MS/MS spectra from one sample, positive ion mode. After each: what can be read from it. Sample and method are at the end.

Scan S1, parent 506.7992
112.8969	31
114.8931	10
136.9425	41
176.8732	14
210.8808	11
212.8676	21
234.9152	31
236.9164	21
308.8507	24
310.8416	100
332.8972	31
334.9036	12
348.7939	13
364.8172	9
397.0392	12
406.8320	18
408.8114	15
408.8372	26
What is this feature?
Likely inorganic or metal-containing ion. Estimated probability 0.80. RT 0.4 min.

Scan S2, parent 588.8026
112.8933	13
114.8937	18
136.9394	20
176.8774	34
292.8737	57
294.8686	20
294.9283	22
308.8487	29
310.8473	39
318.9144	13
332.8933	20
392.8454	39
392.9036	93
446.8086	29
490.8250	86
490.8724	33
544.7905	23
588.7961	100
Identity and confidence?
Likely inorganic or metal-containing ion. Estimated probability 0.80. RT 0.4 min.

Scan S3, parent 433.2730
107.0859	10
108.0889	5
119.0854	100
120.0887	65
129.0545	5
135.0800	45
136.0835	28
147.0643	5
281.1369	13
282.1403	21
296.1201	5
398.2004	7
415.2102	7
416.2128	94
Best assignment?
By mass alone: 119.0854 C9H11+, 107.0859 C8H11+. RT 0.6 min.

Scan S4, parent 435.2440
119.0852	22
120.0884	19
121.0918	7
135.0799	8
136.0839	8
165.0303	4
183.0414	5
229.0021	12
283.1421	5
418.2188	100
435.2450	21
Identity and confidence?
Losses from the precursor: NH3 to 418.2188. By mass alone: 119.0852 C9H11+. Candidate ion formulas, none certain: C21H36N2NaO6+, score 0.25. RT 0.6 min.

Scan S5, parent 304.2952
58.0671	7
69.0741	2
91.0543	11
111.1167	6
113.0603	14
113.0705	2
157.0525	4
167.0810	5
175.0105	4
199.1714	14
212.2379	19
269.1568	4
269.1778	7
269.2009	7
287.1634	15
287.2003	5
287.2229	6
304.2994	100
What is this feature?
By mass alone: 111.1167 C8H15+, 91.0543 C7H7+. Commonly read as 91.0543 (benzyl or tropylium), though other structures fit. RT 0.9 min.

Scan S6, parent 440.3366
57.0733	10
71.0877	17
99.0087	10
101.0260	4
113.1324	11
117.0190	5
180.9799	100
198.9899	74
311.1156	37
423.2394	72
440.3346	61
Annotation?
By mass alone: 113.1324 C8H17+, 99.0087 C4H3O3+. RT 1.0 min.

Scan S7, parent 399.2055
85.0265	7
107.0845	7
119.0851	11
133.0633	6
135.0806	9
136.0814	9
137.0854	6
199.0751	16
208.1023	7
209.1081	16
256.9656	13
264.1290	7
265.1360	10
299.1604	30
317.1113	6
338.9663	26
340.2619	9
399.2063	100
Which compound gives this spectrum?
By mass alone: 119.0851 C9H11+. RT 1.2 min.

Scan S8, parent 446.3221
387.2513	95	C22H36NaO4+ (C3H9N lost)
387.2844	5	C23H40NaO3+ (C2H5NO lost)
446.3246	100	C25H45NNaO4+ precursor
What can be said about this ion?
Probably CAR 18:2, C25H45NO4, as [M+Na]+. Estimated probability 0.78. RT 1.2 min.

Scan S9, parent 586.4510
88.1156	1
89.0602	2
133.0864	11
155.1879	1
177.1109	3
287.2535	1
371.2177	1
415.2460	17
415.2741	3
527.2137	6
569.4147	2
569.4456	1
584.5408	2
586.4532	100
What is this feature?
Tentative composition C29H64NO10+. The call may need more than this one scan. RT 1.3 min.

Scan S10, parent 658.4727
133.0843	5
227.2003	48	C14H27O2+
506.1447	2
597.2037	3
617.1818	5
641.4128	6
641.4464	14	C32H65O12+ (NH3 lost)
658.4702	100	C32H68NO12+ precursor
Identity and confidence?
[M+NH4]+ of C32H64O12; probably CCCCCCCCCCCC(=O)OCCOCCOCCOCCOCCOCCOCCOCCOCCOCCO or a near isomer. Estimated probability 0.72. RT 1.3 min.
Ranked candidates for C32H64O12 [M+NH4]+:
- CCCCCCCCCCCC(=O)OCCOCCOCCOCCOCCOCCOCCOCCOCCOCCO (0.72)
- other (0.28)

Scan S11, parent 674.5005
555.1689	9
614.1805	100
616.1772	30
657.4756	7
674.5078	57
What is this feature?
Tentative composition C33H72NO12+. Much of the strong signal is not assigned to this ion. RT 1.3 min.

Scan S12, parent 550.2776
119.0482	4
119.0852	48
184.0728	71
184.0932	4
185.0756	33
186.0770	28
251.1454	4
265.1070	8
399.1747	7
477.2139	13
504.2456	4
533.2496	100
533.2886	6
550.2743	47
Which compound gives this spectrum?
Losses from the precursor: NH3 to 533.2496. By mass alone: 119.0852 C9H11+. Candidate ion formulas, none certain: C24H44N3O9S+, score 0.24. RT 1.3 min.

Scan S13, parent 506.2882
105.0695	4	C8H9+
365.2671	100	C22H37O4+
489.2267	14
506.2855	46	C24H45NO8P+ precursor
Which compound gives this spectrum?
Tentative composition C24H45NO8P+. Class: Glycerophospholipids. Estimated probability 0.69. RT 1.4 min.

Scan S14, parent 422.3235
349.0898	6
349.1635	15
363.2483	85	C20H36NaO4+ (C3H9N lost)
363.2857	4	C21H40NaO3+ (C2H5NO lost)
422.3253	100	C23H45NNaO4+ precursor
Identity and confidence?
Tentative composition C23H45NNaO4+. Class: Fatty Acyls. This scan alone may not settle the call. Estimated probability 0.90. RT 1.4 min.

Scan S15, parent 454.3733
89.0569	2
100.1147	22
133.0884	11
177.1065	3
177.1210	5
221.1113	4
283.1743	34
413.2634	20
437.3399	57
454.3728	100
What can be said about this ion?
Tentative composition C23H52NO7+. RT 1.4 min.

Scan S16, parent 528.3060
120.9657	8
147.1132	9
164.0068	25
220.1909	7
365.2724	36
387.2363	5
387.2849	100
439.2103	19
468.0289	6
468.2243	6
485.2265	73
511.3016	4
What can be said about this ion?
Tentative composition C27H47NO7P+. RT 1.4 min.

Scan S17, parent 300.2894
55.0568	1
100.0764	11	C5H10NO+
114.9573	1
130.9384	3
187.0007	3
188.0051	1
244.0730	1
247.2408	1	C18H31+ (2 H2O + NH3 lost)
282.1389	1
282.2769	10	C18H36NO+ (H2O lost)
283.1640	1
283.1809	3
283.2685	2
300.2899	100	C18H38NO2+ precursor
Annotation?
A weak lead: SPB 18:1;O2, C18H37NO2, [M+H]+. Estimated probability 0.56. RT 1.5 min.

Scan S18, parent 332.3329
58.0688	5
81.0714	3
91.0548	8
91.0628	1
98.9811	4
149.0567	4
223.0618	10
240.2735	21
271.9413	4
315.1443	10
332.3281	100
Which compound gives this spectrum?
Tentative composition C23H42N+. This scan alone may not settle the call. RT 1.5 min.

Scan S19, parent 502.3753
89.0593	2
119.0811	3
121.0656	4	C8H9O+
133.0848	8
135.0791	3	C9H11O+
165.0896	4	C10H13O2+
177.1126	4
189.1621	4
247.2028	6
291.2300	5
335.2674	3
359.2084	16	C18H31O7+
441.3172	2
443.2466	2
485.2795	5
485.3466	44	C27H49O7+ (NH3 lost)
500.7817	2
502.3729	100	C27H52NO7+ precursor
Annotation?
C27H52NO7+; most likely C27H48O7 as [M+NH4]+. No structure assigned. Estimated probability 0.80. RT 1.5 min.
Ranked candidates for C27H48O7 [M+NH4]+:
- CCCCCCC(C)(C)c1ccc(OCCOCCOCCOCCOCCOCCO)cc1 (0.50)
- other (0.50)

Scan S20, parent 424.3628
89.0605	13
133.0854	19
177.1111	6
239.1481	100	C10H23O6+
407.3360	48	C22H47O6+ (NH3 lost)
424.3620	92	C22H50NO6+ precursor
What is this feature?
[M+NH4]+ of C22H46O6; probably Laureth-5, CCCCCCCCCCCCOCCOCCOCCOCCOCCO or a near isomer. Class: Organooxygen compounds. Estimated probability 0.78. RT 1.7 min.
Ranked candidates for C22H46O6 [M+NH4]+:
- Laureth-5, CCCCCCCCCCCCOCCOCCOCCOCCOCCO (0.78)
- CCCCCCCCCCC(C)OCCOCCOCCOCCOCCO (0.04)
- other (0.18)

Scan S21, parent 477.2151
117.0120	4
147.0197	5	C5H8O3P+
165.0320	13	C5H10O4P+
183.0410	30
229.0023	48	C5H11O6P2+
379.1076	20	C15H25O7P2+ (C7H14 lost)
435.1663	100	C19H33O7P2+ (C3H6 lost)
435.2115	5
477.2170	63	C22H39O7P2+ precursor
What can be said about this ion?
Tentative composition C22H39O7P2+. Estimated probability 0.74. RT 1.8 min.

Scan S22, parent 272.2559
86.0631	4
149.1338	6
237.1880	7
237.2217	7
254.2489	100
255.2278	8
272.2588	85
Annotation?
Candidate ion formulas, none certain: C16H34NO2+, score 0.78. If right, neutral C16H33NO2, [M+H]+. Under C16H34NO2+: main product ions: 254.2489 C16H32NO+, 237.2217 C16H29O+. RT 1.9 min.

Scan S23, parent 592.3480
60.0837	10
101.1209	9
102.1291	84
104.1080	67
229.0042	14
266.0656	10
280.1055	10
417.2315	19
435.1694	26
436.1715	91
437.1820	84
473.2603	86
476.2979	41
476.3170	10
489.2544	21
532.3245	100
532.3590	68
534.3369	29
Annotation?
By mass alone: 104.1080 C5H14NO+. Commonly read as 104.1080 (choline), though other structures fit. RT 1.9 min.

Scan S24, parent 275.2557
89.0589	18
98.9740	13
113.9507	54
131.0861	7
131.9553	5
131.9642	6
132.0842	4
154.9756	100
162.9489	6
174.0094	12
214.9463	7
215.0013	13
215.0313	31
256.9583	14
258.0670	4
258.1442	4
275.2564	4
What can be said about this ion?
By mass alone: 89.0589 C4H9O2+. Commonly read as 89.0589 (polyethylene glycol unit), though other structures fit. RT 2.0 min.

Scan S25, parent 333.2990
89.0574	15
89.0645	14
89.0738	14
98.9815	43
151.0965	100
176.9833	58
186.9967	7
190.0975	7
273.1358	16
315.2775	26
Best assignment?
Composition C19H41O4+; not identified further. Another ion of the same compound would help confirm this. RT 2.3 min.

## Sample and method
Source given for the study: Homo sapiens
Data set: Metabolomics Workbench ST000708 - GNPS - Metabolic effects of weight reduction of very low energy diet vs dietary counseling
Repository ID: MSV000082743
